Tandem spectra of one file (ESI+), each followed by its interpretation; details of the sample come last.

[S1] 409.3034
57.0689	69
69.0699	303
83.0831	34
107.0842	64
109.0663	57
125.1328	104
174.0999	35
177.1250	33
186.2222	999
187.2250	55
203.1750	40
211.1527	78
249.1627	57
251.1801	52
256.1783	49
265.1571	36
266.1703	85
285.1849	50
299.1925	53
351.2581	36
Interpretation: By mass alone: 125.1328 C9H17+, 69.0699 C5H9+, 57.0689 C4H9+. RT 9.2 min.

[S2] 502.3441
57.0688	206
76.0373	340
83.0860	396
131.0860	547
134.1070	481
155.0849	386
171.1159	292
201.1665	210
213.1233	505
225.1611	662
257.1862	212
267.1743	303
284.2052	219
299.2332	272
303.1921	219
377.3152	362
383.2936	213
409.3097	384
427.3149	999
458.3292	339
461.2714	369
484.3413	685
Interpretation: Precursor loses C2H5NO2 to 427.3149. By mass alone: 155.0849 C12H11+, 131.0860 C10H11+, 83.0860 C6H11+. RT 9.2 min.

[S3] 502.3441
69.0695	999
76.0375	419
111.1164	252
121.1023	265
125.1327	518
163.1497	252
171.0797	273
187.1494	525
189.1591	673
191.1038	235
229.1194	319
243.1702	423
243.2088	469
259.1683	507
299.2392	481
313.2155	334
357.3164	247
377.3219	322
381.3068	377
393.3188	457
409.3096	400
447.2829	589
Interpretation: By mass alone: 125.1327 C9H17+, 111.1164 C8H15+, 69.0695 C5H9+. RT 9.2 min.

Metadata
Source: Penicillium atrosanguineum
Acquired on: 6545 Q-TOF LC/MS
Preparation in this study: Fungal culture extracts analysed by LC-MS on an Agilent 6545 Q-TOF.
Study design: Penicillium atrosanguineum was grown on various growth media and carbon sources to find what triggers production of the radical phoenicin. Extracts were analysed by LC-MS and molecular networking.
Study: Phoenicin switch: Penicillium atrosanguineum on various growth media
